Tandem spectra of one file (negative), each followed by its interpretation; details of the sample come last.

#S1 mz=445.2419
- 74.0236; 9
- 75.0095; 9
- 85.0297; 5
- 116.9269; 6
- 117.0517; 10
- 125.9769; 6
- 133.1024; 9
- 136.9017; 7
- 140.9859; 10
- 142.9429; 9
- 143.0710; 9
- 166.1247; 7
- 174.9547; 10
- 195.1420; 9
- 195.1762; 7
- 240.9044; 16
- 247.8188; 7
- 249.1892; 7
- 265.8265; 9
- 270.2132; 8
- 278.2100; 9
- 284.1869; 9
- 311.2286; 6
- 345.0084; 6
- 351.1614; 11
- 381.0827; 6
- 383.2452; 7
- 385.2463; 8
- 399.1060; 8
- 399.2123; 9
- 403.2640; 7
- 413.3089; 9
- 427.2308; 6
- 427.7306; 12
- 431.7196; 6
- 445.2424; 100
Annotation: Best ion formula, uncertain: C22H37O9-. A better scan would help confirm this. Elutes at 454 s. CE 15.

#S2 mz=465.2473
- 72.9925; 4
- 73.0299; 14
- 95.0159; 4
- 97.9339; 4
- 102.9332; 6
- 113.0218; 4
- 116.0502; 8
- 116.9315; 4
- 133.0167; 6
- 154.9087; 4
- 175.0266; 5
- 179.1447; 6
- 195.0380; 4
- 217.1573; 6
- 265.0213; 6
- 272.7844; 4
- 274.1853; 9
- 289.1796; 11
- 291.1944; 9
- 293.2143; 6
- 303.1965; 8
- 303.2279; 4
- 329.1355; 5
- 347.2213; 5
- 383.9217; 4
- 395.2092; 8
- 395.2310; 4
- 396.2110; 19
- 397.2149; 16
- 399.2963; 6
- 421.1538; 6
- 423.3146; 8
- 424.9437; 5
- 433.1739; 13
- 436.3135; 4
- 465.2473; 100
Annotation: Neutral losses: C6H10O5 to 303.1965. No formula scored well. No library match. Elutes at 456 s. CE 15.

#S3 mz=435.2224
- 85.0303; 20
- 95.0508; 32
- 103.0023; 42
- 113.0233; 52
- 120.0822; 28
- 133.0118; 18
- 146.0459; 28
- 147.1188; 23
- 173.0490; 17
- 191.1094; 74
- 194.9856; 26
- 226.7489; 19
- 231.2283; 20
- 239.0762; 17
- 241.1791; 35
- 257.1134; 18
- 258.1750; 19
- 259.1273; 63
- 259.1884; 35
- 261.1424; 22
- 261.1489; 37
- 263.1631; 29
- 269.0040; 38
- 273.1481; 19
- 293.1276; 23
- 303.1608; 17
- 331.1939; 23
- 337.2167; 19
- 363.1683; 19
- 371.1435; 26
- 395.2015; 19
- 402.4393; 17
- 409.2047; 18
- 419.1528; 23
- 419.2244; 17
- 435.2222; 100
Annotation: Best ion formula, uncertain: C20H35O10-. This ion alone may not settle the call. Some main peaks are unassigned, so the spectrum may be mixed. Elutes at 417 s. CE 15.

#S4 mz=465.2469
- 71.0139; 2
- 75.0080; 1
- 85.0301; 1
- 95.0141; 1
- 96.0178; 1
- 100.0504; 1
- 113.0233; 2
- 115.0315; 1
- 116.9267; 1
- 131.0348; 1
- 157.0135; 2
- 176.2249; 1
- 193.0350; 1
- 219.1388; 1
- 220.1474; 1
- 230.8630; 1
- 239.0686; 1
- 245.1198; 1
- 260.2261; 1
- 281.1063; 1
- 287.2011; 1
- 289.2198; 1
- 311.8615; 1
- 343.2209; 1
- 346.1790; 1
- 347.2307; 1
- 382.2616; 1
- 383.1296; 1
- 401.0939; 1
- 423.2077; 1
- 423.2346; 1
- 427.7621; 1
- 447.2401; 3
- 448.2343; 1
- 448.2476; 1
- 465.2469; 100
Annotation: Best ion formula, uncertain: C25H37O8-. Elutes at 447 s. CE 15.

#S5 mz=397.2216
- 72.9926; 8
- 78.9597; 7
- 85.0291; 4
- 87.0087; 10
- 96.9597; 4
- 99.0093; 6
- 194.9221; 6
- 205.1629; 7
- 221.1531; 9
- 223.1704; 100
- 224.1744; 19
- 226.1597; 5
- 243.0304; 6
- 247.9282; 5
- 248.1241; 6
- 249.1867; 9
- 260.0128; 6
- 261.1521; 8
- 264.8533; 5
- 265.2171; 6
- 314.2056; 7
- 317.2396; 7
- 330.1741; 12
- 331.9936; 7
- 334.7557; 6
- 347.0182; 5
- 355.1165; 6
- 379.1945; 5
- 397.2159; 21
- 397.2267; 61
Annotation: Best ion formula, uncertain: C21H33O7-. A better scan would help confirm this. Elutes at 470 s. CE 15.
Peak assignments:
397.2267 precursor
265.2171 C17H29O2-
261.1521 C16H21O3-
249.1867 C16H25O2-
223.1704 C14H23O2-
221.1531 C14H21O2-
99.0093 C4H3O3-
87.0087 C3H3O3-
85.0291 C4H5O2-
72.9926 C2HO3-

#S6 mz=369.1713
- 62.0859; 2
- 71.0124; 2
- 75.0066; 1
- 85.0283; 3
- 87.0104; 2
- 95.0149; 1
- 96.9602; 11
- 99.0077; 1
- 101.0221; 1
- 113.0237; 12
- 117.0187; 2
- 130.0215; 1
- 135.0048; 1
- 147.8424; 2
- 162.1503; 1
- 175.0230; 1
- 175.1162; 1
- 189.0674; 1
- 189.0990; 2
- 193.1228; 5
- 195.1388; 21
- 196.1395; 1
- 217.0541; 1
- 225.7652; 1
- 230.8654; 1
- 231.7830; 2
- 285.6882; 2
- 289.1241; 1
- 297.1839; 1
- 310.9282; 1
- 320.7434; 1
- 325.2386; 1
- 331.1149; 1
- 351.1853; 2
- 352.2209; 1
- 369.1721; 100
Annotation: [M-H]- of C19H30O5S, probably epiandrosterone sulfate, CC12CCC3C(CCC4CC(OS(=O)(=O)O)CCC43C)C1CCC2=O. Likely class: Steroids and steroid derivatives. A better scan would help confirm this. Elutes at 435 s. CE 15.
Peak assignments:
369.1721 precursor
217.0541 C9H13O4S-
195.1388 C12H19O2-
193.1228 C12H17O2-
175.1162 C9H19OS-
175.0230 C10H7OS-
117.0187 C4H5O4-
113.0237 C5H5O3-
99.0077 C4H3O3-
96.9602 HO4S- hydrogen sulfate
95.0149 C5H3O2-
85.0283 C4H5O2-
Structure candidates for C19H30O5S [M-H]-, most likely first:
epiandrosterone sulfate, CC12CCC3C(CCC4CC(OS(=O)(=O)O)CCC43C)C1CCC2=O, p=0.72
4-androsten-3beta,17beta-diol 17-sulfate, CC12CCC(O)C=C1CCC1C2CCC2(C)C(OS(=O)(=O)O)CCC12, p=0.04
something else, p=0.24

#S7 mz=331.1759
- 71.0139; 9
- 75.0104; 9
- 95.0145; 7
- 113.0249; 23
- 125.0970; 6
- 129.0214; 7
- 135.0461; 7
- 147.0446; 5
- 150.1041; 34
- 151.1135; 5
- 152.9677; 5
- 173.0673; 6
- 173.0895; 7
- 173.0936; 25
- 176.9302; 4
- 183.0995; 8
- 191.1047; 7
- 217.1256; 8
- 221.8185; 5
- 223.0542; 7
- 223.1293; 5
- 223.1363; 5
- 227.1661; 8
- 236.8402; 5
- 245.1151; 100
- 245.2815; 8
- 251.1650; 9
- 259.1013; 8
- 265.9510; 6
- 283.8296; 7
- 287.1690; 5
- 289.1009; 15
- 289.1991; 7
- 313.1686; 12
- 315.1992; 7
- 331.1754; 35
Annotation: Best ion formula, uncertain: C16H27O7-. A better scan would help confirm this. Some main peaks are unassigned, so the spectrum may be mixed. Elutes at 428 s. CE 15.

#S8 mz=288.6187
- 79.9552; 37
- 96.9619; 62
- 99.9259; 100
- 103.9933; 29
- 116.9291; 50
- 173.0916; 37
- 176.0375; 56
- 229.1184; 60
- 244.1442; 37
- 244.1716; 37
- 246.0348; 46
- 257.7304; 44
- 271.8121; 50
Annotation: Reads as inorganic or metal-containing ion. A better scan would help confirm this. Elutes at 475 s. CE 15.

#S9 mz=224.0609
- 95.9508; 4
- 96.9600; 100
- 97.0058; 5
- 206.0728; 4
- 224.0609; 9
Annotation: Reads as multiply charged ion. This ion alone may not settle the call. Elutes at 440 s. CE 15.

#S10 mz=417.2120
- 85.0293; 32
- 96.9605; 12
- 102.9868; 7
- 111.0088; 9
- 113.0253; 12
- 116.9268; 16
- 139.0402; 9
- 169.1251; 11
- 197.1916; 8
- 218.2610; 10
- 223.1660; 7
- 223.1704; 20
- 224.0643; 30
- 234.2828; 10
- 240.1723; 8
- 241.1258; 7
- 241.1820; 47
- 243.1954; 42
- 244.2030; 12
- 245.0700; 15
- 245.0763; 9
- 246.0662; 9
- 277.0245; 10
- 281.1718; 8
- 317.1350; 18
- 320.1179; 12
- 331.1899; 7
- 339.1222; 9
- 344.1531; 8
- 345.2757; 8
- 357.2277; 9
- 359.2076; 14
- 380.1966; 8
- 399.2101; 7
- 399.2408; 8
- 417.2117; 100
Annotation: Best ion formula, uncertain: C20H33O9-. Elutes at 425 s. CE 15.

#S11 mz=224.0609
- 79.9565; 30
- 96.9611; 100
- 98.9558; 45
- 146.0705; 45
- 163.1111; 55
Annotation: Best ion formula, uncertain: C7H14NO5S-. A better scan would help confirm this. Elutes at 473 s. CE 15.

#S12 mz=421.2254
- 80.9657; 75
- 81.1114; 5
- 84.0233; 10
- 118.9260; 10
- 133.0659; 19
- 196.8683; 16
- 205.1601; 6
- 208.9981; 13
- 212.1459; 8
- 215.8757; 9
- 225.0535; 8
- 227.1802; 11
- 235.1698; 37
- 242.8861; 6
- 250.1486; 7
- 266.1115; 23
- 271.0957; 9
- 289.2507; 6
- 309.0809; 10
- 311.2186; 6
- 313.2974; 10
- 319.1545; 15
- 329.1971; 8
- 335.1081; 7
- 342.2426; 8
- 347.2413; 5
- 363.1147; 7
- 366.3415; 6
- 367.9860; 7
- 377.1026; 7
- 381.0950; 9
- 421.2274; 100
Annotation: Best ion formula, uncertain: C20H37O7S-. Likely class: Fatty Acyls. A better scan would help confirm this. Elutes at 461 s. CE 15.
Peak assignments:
421.2274 precursor
347.2413 C18H35O6- (C2H2OS lost)
329.1971 C17H29O6- (C3H8OS lost)
235.1698 C15H23O2-
227.1802 C17H23-
205.1601 C14H21O-
133.0659 C9H9O-
80.9657 HO3S-
Structure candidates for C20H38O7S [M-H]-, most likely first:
Docusate, CCCCC(CC)COC(=O)CC(C(=O)OCC(CC)CCCC)S(=O)(=O)O, p=0.28
1,4-dioctoxy-1,4-dioxobutane-2-sulfonic acid, CCCCCCCCOC(=O)CC(C(=O)OCCCCCCCC)S(=O)(=O)O, p=0.03
something else, p=0.69

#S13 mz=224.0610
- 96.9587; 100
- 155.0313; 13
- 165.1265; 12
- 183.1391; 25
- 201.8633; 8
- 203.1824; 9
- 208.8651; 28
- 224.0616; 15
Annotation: Best ion formula, uncertain: C7H14NO5S-. A better scan would help confirm this. Elutes at 457 s. CE 15.

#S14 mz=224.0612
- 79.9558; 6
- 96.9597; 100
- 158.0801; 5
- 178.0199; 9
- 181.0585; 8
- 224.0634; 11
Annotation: C7H14NO5S-; most likely C7H15NO5S as [M-H]-. No structure assigned. A better scan would help confirm this. Elutes at 447 s. CE 15.
Peak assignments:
96.9597 HO4S-

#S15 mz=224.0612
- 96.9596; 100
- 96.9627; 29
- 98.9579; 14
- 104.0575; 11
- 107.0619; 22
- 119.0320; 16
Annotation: C7H14NO5S-; most likely C7H15NO5S as [M-H]-. No structure assigned. A better scan would help confirm this. Elutes at 464 s. CE 15.
Peak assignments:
96.9596 HO4S-

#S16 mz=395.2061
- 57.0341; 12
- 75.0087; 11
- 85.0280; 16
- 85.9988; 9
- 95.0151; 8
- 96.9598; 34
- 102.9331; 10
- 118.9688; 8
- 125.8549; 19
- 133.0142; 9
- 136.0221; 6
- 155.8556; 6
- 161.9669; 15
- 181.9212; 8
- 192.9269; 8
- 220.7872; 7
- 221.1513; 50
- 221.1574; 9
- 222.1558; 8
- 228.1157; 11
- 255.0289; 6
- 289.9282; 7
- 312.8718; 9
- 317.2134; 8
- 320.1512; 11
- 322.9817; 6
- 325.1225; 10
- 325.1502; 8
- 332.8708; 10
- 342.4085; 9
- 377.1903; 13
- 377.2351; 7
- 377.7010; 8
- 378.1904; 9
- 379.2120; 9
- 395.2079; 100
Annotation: Best ion formula, uncertain: C21H31O7-. A better scan would help confirm this. Elutes at 463 s. CE 15.

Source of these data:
MS platform: Waters SYNAPT G2-S
